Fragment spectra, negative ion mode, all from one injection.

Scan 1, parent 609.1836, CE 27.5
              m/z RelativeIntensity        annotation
          205.051              1000        C11H9O4-
          609.183               706 C28H33O15- (precursor)
          521.167               654      C25H29O12-
          191.035               557        C10H7O4-
          190.027               288       C10H6O4-•
           96.960               240
          223.061               133       C11H11O5-
          135.045               124         C8H7O2-
          176.012               102
          315.109                94       C14H19O8-
Call: C28H33O15-; most likely C28H34O15 as [M-H]-. No structure assigned. Estimated probability 0.84.

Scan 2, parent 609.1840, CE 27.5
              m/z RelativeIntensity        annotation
          137.024              1000         C7H5O3-
           93.035               308          C6H5O-
Call: Best ion formula, uncertain: C28H33O15-. Estimated probability 0.71.

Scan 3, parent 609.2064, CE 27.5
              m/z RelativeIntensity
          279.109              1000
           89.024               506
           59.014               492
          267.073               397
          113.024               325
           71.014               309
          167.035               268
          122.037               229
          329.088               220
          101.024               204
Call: Small ions: 113.024 C5H5O3-, 101.024 C4H5O3-, 89.024 C3H5O3-, 71.014 C3H3O2-, 59.014 C2H3O2-. Ranked ion formulas (unconfirmed): C24H38N2O14P- 0.12. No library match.

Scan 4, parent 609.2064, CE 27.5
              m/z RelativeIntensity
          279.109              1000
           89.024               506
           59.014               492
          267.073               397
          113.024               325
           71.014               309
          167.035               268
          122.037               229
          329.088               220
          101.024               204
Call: Small ions: 113.024 C5H5O3-, 101.024 C4H5O3-, 89.024 C3H5O3-, 71.014 C3H3O2-, 59.014 C2H3O2-. Ranked ion formulas (unconfirmed): C24H38N2O14P- 0.12. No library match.

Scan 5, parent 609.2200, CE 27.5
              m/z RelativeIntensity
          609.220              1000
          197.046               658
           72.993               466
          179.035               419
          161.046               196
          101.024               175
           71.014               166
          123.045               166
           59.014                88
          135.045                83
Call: Ranked ion formulas (unconfirmed): C29H37O14- 0.69. If C29H37O14-: fragments: 197.046 C9H9O5-, 179.035 C9H7O4-, 161.046 C6H9O5-, 135.045 C8H7O2-, 123.045 C7H7O2-, 101.024 C4H5O3-, 72.993 C2HO3-, 71.014 C3H3O2-, 59.014 C2H3O2-. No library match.

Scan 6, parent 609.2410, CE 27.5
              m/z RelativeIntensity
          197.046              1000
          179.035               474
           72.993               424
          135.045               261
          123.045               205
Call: Ranked ion formulas (unconfirmed): C26H41O16- 0.81. If C26H41O16-: fragment formulas: 197.046 C9H9O5-, 179.035 C9H7O4-, 135.045 C8H7O2-, 123.045 C7H7O2-, 72.993 C2HO3-. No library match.

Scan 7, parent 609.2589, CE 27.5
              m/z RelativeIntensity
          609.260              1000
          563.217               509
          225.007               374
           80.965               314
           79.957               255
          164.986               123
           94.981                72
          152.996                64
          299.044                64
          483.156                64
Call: Mass differences fit C2H6O to 563.217. No confident formula. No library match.

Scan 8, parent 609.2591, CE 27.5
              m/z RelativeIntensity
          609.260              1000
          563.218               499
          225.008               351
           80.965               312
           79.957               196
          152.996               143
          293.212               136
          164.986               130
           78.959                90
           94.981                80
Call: Mass differences fit C2H6O to 563.218. No confident formula. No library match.

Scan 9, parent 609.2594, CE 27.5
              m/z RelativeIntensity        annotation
          609.260              1000 C27H45O13S- (precursor)
           79.957               658
          483.155               439     C19H31O12S-
           80.965               290           HO3S-
          225.008               289        C6H9O7S-
          164.987               115        C4H5O5S-
          399.095                98
          206.997                78        C6H7O6S-
           94.981                75         CH3O3S-
          523.186                75     C22H35O12S-
Call: Best ion formula, uncertain: C27H45O13S-. Estimated probability 0.60.

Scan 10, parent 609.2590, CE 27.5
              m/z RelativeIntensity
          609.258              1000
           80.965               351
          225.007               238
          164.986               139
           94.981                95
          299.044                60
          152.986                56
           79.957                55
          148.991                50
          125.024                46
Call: Small ions: 125.024 C6H5O3-. No confident formula. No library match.

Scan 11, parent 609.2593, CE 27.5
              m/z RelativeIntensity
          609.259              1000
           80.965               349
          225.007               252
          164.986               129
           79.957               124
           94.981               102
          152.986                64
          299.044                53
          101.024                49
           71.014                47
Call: Small ions: 101.024 C4H5O3-, 71.014 C3H3O2-. No confident formula. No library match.

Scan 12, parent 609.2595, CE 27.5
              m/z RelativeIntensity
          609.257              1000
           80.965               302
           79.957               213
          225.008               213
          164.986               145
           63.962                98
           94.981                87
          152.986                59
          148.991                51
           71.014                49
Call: Small ions: 71.014 C3H3O2-. No confident formula. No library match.

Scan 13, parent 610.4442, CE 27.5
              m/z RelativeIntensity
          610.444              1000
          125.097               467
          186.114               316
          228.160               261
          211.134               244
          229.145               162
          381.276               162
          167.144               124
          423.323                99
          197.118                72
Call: Ranked ion formulas (unconfirmed): C31H65NO8P- 0.65; C33H60N3O7- 0.15. If C31H65NO8P-: fragments: 423.323 C22H48O5P-, 381.276 C19H42O5P-, 229.145 C12H21O4-, 228.160 C12H22NO3-, 211.134 C12H19O3-, 197.118 C11H17O3-, 186.114 C9H16NO3-, 167.144 C11H19O-, 125.097 C8H13O-. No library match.

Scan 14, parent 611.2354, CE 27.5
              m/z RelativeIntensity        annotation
          611.235              1000 C29H39O14- (precursor)
          153.092               645        C9H13O2-
          113.024               100         C5H5O3-
          413.145                90      C19H25O10-
          197.082                89       C10H13O4-
           89.024                88         C3H5O3-
           59.014                87         C2H3O2-
           96.960                85
           99.009                47         C4H3O3-
          431.158                44
Call: C29H39O14-; most likely C29H40O14 as [M-H]-. No structure assigned. Estimated probability 0.86.

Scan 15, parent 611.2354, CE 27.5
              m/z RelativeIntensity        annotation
          611.236              1000 C29H39O14- (precursor)
          197.046               801         C9H9O5-
           72.993               474          C2HO3-
          179.035               451         C9H7O4-
          135.045               138         C8H7O2-
          123.045               106         C7H7O2-
           59.014                89         C2H3O2-
          233.118                84       C14H17O3-
          101.025                54         C4H5O3-
          359.099                51      C15H19O10-
Call: Best ion formula, uncertain: C29H39O14-. Estimated probability 0.67.

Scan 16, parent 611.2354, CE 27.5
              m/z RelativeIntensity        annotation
          611.235              1000 C29H39O14- (precursor)
          153.092               645        C9H13O2-
          113.024               100         C5H5O3-
          413.145                90      C19H25O10-
          197.082                89       C10H13O4-
           89.024                88         C3H5O3-
           59.014                87         C2H3O2-
           96.960                85
           99.009                47         C4H3O3-
          431.158                44
Call: C29H39O14-; most likely C29H40O14 as [M-H]-. No structure assigned. Estimated probability 0.86.

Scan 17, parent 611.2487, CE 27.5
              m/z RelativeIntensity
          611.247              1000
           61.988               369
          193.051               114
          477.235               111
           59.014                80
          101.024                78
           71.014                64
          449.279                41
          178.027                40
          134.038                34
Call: Small ions: 101.024 C4H5O3-, 71.014 C3H3O2-, 59.014 C2H3O2-. No confident formula. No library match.

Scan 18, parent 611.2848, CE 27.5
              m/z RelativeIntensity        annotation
          295.228              1000       C18H31O3-
          611.284               966 C27H48O13P- (precursor)
          152.996               431        C3H6O5P-
          241.012               350       C6H10O8P-
           78.959               205            O3P-
           96.970                57          H2O4P-
Call: Probably PI 18:1, C27H49O13P, as [M-H]-. Estimated probability 0.70.

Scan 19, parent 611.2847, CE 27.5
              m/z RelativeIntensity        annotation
          611.284              1000 C27H48O13P- (precursor)
          295.228               489       C18H31O3-
          152.996               396        C3H6O5P-
          241.012               309       C6H10O8P-
           78.959               209            O3P-
          277.218               199       C18H29O2-
          195.139               191       C12H19O2-
           96.970                68          H2O4P-
          315.049                63      C9H16O10P-
          171.103                30        C9H15O3-
Call: Probably PI 18:1, C27H49O13P, as [M-H]-. Estimated probability 0.72.

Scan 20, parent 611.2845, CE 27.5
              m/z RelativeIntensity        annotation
          611.285              1000 C27H48O13P- (precursor)
          183.103               445       C10H15O3-
          152.996               416        C3H6O5P-
          241.012               383       C6H10O8P-
          295.228               351       C18H31O3-
           78.959               224            O3P-
          277.218                78       C18H29O2-
           96.970                74          H2O4P-
          155.107                56        C9H15O2-
          315.048                49      C9H16O10P-
Call: Tentatively the lipid PI 18:1 (C27H49O13P, [M-H]-). Estimated probability 0.69.

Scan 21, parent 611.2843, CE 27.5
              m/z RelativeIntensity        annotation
          611.284              1000 C27H48O13P- (precursor)
          152.996               486        C3H6O5P-
          295.228               427       C18H31O3-
          277.217               234       C18H29O2-
          195.139               219       C12H19O2-
          241.012               188       C6H10O8P-
           78.959               169            O3P-
          223.001                50        C6H8O7P-
           96.969                48          H2O4P-
Call: Probably PI 18:1, C27H49O13P, as [M-H]-. Estimated probability 0.72.

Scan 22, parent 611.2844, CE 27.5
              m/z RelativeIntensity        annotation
          295.228              1000       C18H31O3-
          611.284               938 C27H48O13P- (precursor)
          152.996               435        C3H6O5P-
          241.012               338       C6H10O8P-
           78.959               258            O3P-
           96.970                88          H2O4P-
          315.049                58      C9H16O10P-
Call: Probably PI 18:1, C27H49O13P, as [M-H]-. Estimated probability 0.70.

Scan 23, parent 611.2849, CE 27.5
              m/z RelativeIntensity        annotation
          611.283              1000 C27H48O13P- (precursor)
          183.139               609       C11H19O2-
          152.996               528        C3H6O5P-
          295.228               325       C18H31O3-
           78.959               221            O3P-
          241.012               173       C6H10O8P-
          137.024                88         C7H5O3-
          277.217                71       C18H29O2-
          223.001                59        C6H8O7P-
           96.969                30          H2O4P-
Call: Tentatively the lipid PI 18:1 (C27H49O13P, [M-H]-). Estimated probability 0.68.

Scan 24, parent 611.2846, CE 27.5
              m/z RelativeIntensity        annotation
          611.284              1000 C27H48O13P- (precursor)
          152.996               388        C3H6O5P-
          295.228               370       C18H31O3-
          241.012               267       C6H10O8P-
          277.218               198       C18H29O2-
           78.959               188            O3P-
          195.139               178       C12H19O2-
          171.103                84        C9H15O3-
           96.969                68          H2O4P-
          223.002                28        C6H8O7P-
Call: Probably PI 18:1, C27H49O13P, as [M-H]-. Estimated probability 0.71.

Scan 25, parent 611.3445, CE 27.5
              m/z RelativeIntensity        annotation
           87.009              1000         C3H3O3-
Call: Best ion formula, uncertain: C32H51O11-. Estimated probability 0.52.

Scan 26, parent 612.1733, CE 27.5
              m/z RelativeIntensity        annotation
          406.130              1000      C23H20NO6-
          612.172               689 C30H30NO13- (precursor)
          348.124               438      C21H18NO4-
          376.078               251
          346.072               248      C20H12NO5-
          360.088               220      C21H14NO5-
          376.124               199     C15H22NO10-
          568.183               194     C29H30NO11-
          391.106               153     C22H17NO6-•
          333.101               133     C20H15NO4-•
Call: Best ion formula, uncertain: C30H30NO13-. Estimated probability 0.84.

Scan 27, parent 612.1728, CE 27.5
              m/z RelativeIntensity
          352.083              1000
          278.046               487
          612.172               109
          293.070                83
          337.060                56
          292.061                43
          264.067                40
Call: Ranked ion formulas (unconfirmed): C30H30NO13- 0.80. Top candidate: [M-H]- of C30H31NO13. If C30H30NO13-: peaks explained: 352.083 C19H14NO6-, 292.061 C17H10NO4-, 264.067 C16H10NO3-. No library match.

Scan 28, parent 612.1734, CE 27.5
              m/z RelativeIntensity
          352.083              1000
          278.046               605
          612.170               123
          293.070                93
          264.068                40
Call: Ranked ion formulas (unconfirmed): C31H34NO8S2- 0.61; C30H30NO13- 0.36. Top candidate: [M-H]- of C31H35NO8S2. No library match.

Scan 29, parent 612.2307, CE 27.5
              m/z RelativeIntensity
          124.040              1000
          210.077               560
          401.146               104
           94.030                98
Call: Ranked ion formulas (unconfirmed): C28H38NO14- 0.74. If C28H38NO14-: peaks explained: 401.146 C18H25O10-, 210.077 C10H12NO4-, 124.040 C6H6NO2-, 94.030 C5H4NO-. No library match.

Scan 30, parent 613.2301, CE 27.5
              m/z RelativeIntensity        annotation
          613.231              1000 C32H37O12- (precursor)
          195.066               878       C10H11O4-
          180.043               771        C9H8O4-•
          225.077               608       C11H13O5-
          165.019               483         C8H5O4-
          193.051               345        C10H9O4-
          165.056               324         C9H9O3-
          150.032               307        C8H6O3-•
          369.134               198       C21H21O6-
          235.061               195       C12H11O5-
Call: C32H37O12-; most likely C32H38O12 as [M-H]-. No structure assigned. Estimated probability 0.95.
Ranked candidates for C32H38O12 [M-H]-: buddlenol C, COc1cc(C(O)C(CO)Oc2c(OC)cc(C3OCC4C(c5cc(OC)c(O)c(OC)c5)OCC34)cc2OC)ccc1O, p=9% | COc1cc(C(O)C(CO)Oc2c(OC)cc(C3Oc4c(OC)cc(C=CCO)cc4C3CO)cc2OC)cc(OC)c1O (in silico), p=7% | none of these, p=84%

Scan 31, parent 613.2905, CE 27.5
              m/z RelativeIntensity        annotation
          483.155              1000     C19H31O12S-
          613.291               855 C27H49O13S- (precursor)
          225.007               314        C6H9O7S-
           80.965               189           HO3S-
          164.986               123        C4H5O5S-
           94.981                69         CH3O3S-
          299.045                61       C9H15O9S-
           79.957                58
          183.103                58       C10H15O3-
Call: Tentatively the lipid SQMG 16:1 (C25H46O11S, [M+CH3COO]-). Estimated probability 0.53.

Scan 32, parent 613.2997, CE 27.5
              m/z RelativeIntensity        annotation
          613.300              1000 C27H50O13P- (precursor)
          297.244               859       C18H33O3-
          152.996               602        C3H6O5P-
          241.012               342       C6H10O8P-
           78.959               182            O3P-
          279.232               145       C18H31O2-
           96.970                69          H2O4P-
          315.050                67
          323.013                38
          564.444                37
Call: Probably PI 18:0, C27H51O13P, as [M-H]-. Estimated probability 0.90.

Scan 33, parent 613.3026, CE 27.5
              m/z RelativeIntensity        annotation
          613.302              1000 C34H45O10- (precursor)
          137.024               557         C7H5O3-
           93.034                94          C6H5O-
          179.035                75         C9H7O4-
           59.014                65         C2H3O2-
          239.057                50       C11H11O6-
          101.024                49         C4H5O3-
           89.024                41         C3H5O3-
          136.017                39
Call: Best ion formula, uncertain: C34H45O10-. Estimated probability 0.59.

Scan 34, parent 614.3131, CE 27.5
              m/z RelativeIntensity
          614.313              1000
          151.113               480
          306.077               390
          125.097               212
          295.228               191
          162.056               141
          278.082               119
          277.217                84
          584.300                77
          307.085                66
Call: Ranked ion formulas (unconfirmed): C37H44NO7- 0.63. Top candidate: [M-H]- of C37H45NO7. If C37H44NO7-: peaks explained: 584.300 C36H42NO6-, 306.077 C18H12NO4-, 295.228 C18H31O3-, 278.082 C17H12NO3-, 277.217 C18H29O2-, 162.056 C9H8NO2-, 151.113 C10H15O-, 125.097 C8H13O-. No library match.

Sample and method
Study organism: Coptis chinensis
Instrument: Q Exactive
Project: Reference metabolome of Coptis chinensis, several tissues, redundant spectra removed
